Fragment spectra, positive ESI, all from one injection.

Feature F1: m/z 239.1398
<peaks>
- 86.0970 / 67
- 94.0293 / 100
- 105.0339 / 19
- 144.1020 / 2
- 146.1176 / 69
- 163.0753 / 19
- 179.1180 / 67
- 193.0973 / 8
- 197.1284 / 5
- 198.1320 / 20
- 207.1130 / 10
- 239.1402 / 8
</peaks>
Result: Best ion formula, uncertain: C12H19N2O3+. RT = 5.2 min.
Assigned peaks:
239.1402 C12H19N2O3+ precursor
207.1130 C11H15N2O2+
197.1284 C10H17N2O2+
193.0973 C10H13N2O2+
179.1180 C10H15N2O+
163.0753 C10H11O2+
146.1176 C7H16NO2+
105.0339 C7H5O+
94.0293 C5H4NO+
86.0970 C5H12N+

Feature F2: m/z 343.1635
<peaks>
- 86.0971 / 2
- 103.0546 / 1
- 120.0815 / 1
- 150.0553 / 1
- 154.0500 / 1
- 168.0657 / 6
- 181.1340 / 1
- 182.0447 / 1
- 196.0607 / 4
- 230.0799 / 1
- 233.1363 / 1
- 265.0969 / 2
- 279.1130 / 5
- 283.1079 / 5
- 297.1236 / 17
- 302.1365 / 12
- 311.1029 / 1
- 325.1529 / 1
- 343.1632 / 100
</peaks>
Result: Best ion formula, uncertain: C17H24N2NaO4+. This ion alone may not settle the call. RT = 5.3 min

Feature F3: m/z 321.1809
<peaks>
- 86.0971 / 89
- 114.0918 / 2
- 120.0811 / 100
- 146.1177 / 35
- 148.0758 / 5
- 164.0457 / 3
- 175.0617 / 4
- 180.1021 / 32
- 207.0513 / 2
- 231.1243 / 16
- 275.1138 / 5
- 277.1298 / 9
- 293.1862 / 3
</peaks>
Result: Ion C17H25N2O4+, likely [M+H]+ of C17H24N2O4; structure open. RT = 5.3 min.
Chance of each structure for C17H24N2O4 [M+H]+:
COC(=O)C(Cc1ccccc1)NC(=O)C(CC(C)C)NC=O (44%)
CC(=O)NC(Cc1ccccc1)C(=O)NC(CC(C)C)C(=O)O (4%)
not listed (52%)
Assigned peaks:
180.1021 C10H14NO2+
148.0758 C9H10NO+
146.1177 C7H16NO2+
120.0811 C8H10N+
86.0971 C5H12N+

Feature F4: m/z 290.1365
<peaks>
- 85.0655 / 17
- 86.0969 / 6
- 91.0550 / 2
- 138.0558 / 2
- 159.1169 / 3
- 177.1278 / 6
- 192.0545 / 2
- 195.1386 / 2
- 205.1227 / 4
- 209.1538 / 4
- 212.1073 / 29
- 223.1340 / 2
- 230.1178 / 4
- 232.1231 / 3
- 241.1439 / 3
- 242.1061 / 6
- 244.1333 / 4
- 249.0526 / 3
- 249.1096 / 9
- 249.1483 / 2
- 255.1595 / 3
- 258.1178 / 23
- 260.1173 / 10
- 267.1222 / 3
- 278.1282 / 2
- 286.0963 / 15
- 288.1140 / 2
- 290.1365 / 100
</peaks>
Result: Fragments with one fitting formula: 159.1169 C12H15+, 138.0558 C7H8NO2+, 91.0550 C7H7+, 86.0969 C5H12N+, 85.0655 C5H9O+. RT = 5.3 min

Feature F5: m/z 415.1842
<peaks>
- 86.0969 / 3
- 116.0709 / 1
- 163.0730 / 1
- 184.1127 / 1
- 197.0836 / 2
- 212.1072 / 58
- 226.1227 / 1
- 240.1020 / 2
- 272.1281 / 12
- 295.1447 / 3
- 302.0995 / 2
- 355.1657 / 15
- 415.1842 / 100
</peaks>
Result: Ion C20H28N2NaO6+, likely [M+Na]+ of C20H28N2O6; structure open. This scan alone may not settle the call. RT = 5.3 min.
Assigned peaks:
415.1842 C20H28N2NaO6+ precursor
355.1657 C20H23N2O4+
295.1447 C18H19N2O2+
272.1281 C16H18NO3+
212.1072 C14H14NO+
86.0969 C5H12N+

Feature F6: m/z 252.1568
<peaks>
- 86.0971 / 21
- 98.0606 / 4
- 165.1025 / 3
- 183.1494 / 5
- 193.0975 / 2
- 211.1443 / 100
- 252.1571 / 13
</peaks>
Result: The ion is C12H23NNaO3+. This ion alone may not settle the call. Some main peaks are unassigned, so the spectrum may be mixed. RT = 5.5 min

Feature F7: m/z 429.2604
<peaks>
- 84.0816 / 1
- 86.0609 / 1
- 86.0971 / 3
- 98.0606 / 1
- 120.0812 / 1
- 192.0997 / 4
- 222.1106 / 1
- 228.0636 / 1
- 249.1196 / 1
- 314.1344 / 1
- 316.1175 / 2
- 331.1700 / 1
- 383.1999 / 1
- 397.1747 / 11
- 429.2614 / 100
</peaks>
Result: Fragments with one fitting formula: 120.0812 C8H10N+, 98.0606 C5H8NO+, 86.0971 C5H12N+, 84.0816 C5H10N+. RT = 5.5 min

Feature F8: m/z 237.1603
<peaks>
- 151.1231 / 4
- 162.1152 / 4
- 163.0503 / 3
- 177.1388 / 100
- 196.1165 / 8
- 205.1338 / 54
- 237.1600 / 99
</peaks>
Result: Ion C13H21N2O2+, likely [M+H]+ of C13H20N2O2; structure open. RT = 5.6 min.
Assigned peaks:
237.1600 C13H21N2O2+ precursor
205.1338 C12H17N2O+
177.1388 C11H17N2+

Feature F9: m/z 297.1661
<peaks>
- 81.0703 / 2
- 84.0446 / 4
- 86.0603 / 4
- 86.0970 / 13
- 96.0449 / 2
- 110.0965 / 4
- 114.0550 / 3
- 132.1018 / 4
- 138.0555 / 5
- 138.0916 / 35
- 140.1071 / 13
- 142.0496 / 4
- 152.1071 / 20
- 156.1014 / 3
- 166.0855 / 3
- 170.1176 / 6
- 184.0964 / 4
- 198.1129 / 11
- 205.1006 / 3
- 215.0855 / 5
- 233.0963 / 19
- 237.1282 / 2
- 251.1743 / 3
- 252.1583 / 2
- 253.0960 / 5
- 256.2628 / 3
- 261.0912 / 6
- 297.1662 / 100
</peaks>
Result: Fragments with one fitting formula: 96.0449 C5H6NO+, 86.0970 C5H12N+, 86.0603 C4H8NO+, 84.0446 C4H6NO+, 81.0703 C6H9+. RT = 5.6 min

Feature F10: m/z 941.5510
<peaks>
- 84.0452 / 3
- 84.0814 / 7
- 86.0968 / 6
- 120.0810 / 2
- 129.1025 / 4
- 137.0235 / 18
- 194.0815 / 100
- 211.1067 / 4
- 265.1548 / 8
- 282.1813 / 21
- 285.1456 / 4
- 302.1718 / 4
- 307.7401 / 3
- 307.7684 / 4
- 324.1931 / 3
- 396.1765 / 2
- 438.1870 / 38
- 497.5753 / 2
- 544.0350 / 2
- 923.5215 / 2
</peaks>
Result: Fragments with one fitting formula: 86.0968 C5H12N+, 84.0814 C5H10N+. RT = 5.6 min

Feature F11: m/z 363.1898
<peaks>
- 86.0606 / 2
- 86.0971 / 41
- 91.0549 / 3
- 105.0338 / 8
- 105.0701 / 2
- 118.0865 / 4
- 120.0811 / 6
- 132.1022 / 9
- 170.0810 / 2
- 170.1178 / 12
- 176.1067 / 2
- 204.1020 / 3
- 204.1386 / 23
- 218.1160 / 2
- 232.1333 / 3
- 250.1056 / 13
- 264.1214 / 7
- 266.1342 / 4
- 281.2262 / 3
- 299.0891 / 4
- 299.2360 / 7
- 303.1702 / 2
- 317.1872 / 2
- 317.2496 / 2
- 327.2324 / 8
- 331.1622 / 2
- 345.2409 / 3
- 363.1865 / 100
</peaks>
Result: Candidate ion formulas, none certain: C17H28N2NaO5+ (score 0.09, explains 75%). Fragments with one fitting formula: 170.1178 C9H16NO2+, 132.1022 C6H14NO2+, 120.0811 C8H10N+, 118.0865 C5H12NO2+, 91.0549 C7H7+, 86.0971 C5H12N+. RT = 5.6 min

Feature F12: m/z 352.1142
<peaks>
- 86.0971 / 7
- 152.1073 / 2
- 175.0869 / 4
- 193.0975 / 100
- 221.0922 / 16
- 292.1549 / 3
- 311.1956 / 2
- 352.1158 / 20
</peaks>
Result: Candidate ion formulas, none certain: C15H18N3O7+ (score 0.51, explains 81%); C16H19FN3O3S+ (score 0.48, explains 85%). If right, neutral C15H17N3O7, [M+H]+. Assuming C15H18N3O7+: main product ions: 221.0922 C11H13N2O3+, 193.0975 C10H13N2O2+, 175.0869 C10H11N2O+, 86.0971 C5H12N+. RT = 5.7 min

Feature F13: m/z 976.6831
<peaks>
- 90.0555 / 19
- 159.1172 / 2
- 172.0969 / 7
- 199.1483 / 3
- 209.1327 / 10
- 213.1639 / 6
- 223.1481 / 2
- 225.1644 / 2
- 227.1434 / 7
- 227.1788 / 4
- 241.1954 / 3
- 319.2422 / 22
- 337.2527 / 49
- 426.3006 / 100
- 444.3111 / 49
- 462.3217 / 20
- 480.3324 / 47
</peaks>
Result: Best ion formula, uncertain: C54H94N3O12+. This ion alone may not settle the call. RT = 5.7 min.
Assigned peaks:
480.3324 C27H46NO6+
462.3217 C27H44NO5+
444.3111 C27H42NO4+
426.3006 C27H40NO3+
337.2527 C24H33O+
319.2422 C24H31+
227.1788 C17H23+
227.1434 C16H19O+
213.1639 C16H21+
209.1327 C16H17+
172.0969 C8H14NO3+
90.0555 C3H8NO2+

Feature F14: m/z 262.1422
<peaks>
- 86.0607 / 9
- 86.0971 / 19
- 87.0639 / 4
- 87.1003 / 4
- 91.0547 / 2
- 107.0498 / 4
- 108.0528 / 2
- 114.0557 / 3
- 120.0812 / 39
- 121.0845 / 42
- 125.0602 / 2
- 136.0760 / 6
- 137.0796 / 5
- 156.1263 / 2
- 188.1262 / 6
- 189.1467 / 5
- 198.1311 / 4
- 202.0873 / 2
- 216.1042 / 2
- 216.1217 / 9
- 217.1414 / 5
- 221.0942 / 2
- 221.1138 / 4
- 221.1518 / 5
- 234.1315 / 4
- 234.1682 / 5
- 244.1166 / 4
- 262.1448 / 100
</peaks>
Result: Fragments with one fitting formula: 136.0760 C8H10NO+, 120.0812 C8H10N+, 114.0557 C5H8NO2+, 107.0498 C7H7O+, 91.0547 C7H7+, 86.0971 C5H12N+, 86.0607 C4H8NO+. RT = 5.8 min

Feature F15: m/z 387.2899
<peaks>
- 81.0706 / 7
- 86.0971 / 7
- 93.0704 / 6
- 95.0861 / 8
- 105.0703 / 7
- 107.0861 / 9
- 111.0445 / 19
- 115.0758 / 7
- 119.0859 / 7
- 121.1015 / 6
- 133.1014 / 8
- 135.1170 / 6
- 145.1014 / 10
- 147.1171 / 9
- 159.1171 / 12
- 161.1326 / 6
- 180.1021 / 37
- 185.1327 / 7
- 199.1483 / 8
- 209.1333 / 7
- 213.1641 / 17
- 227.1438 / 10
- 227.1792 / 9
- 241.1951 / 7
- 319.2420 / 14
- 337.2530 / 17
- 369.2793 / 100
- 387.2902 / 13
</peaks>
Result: [M+H-2H2O]+ of C25H42O5; probably COC(=O)CCC(C)C1CCC2C3C(O)C(O)C4CC(O)CCC4(C)C3CCC12C or a near isomer. RT = 5.9 min.
Chance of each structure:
COC(=O)CCC(C)C1CCC2C3C(O)C(O)C4CC(O)CCC4(C)C3CCC12C as [M+H-2H2O]+ (22%)
COC(=O)CCC(C)C1CCC2C3C(O)CC4(O)CC(O)CCC4(C)C3CCC12C as [M+H-2H2O]+ (8%)
COC(=O)CCC(C)C1CCC2C3CC(=O)C4CC(O)CCC4(C)C3CCC12C as [M+H-H2O]+ (4%)
not listed (66%)
Assigned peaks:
387.2902 C25H39O3+ precursor
369.2793 C25H37O2+
337.2530 C24H33O+
319.2420 C24H31+
241.1951 C18H25+
227.1792 C17H23+
227.1438 C16H19O+
213.1641 C16H21+
209.1333 C16H17+
199.1483 C15H19+
185.1327 C14H17+
161.1326 C12H17+
159.1171 C12H15+
147.1171 C11H15+
145.1014 C11H13+
135.1170 C10H15+
133.1014 C10H13+
121.1015 C9H13+
119.0859 C9H11+
115.0758 C6H11O2+
111.0445 C6H7O2+
107.0861 C8H11+
105.0703 C8H9+
95.0861 C7H11+
93.0704 C7H9+
81.0706 C6H9+

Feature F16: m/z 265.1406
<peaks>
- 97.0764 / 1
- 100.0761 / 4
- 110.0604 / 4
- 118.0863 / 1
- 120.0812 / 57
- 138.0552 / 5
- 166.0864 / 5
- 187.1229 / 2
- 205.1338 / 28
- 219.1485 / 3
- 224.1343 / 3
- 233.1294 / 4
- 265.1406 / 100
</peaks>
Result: Fragments with one fitting formula: 100.0761 C5H10NO+. RT = 6.0 min

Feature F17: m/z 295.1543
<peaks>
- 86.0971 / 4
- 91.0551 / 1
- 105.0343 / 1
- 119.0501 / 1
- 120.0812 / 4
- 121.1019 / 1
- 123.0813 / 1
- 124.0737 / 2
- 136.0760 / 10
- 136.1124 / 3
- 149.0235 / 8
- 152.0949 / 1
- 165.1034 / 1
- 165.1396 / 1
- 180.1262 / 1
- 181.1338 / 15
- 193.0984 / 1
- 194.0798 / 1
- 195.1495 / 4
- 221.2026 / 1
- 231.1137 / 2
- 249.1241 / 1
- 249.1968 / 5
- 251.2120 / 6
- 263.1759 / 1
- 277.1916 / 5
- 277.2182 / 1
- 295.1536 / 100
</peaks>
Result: Fragments with one fitting formula: 136.1124 C9H14N+, 136.0760 C8H10NO+, 120.0812 C8H10N+, 86.0971 C5H12N+. RT = 6.1 min

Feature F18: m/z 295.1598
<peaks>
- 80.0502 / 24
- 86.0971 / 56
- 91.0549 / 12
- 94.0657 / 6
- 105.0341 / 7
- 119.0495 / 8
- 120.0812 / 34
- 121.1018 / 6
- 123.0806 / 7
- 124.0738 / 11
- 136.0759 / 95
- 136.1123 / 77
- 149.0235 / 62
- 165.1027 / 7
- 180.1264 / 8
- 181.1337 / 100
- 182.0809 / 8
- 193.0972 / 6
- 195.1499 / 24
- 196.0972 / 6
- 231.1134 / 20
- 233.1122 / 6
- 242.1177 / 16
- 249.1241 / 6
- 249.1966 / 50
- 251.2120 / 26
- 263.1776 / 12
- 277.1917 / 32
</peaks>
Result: Fragments with one fitting formula: 165.1027 C9H13N2O+, 136.1123 C9H14N+, 136.0759 C8H10NO+, 121.1018 C9H13+, 120.0812 C8H10N+, 94.0657 C6H8N+, 91.0549 C7H7+, 86.0971 C5H12N+, 80.0502 C5H6N+. RT = 6.1 min

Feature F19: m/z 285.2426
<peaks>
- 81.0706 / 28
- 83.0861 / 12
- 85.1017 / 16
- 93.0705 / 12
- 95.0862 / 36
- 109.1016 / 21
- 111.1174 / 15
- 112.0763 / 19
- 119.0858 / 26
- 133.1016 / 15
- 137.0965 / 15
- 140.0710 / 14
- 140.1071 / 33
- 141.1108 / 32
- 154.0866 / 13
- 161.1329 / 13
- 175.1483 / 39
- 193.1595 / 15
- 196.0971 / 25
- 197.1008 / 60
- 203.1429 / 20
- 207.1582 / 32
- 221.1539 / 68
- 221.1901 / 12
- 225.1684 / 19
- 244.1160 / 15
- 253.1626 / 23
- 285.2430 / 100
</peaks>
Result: Fragments with one fitting formula: 111.1174 C8H15+, 109.1016 C8H13+, 95.0862 C7H11+, 85.1017 C6H13+, 83.0861 C6H11+, 81.0706 C6H9+. RT = 6.1 min

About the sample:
Sample origin: Alteromonas
Mass spectrometer: Q Exactive
Extract: PPL SPE, acidified to pH 2
Genotype: wild type
Medium: iron-supplemented medium
Data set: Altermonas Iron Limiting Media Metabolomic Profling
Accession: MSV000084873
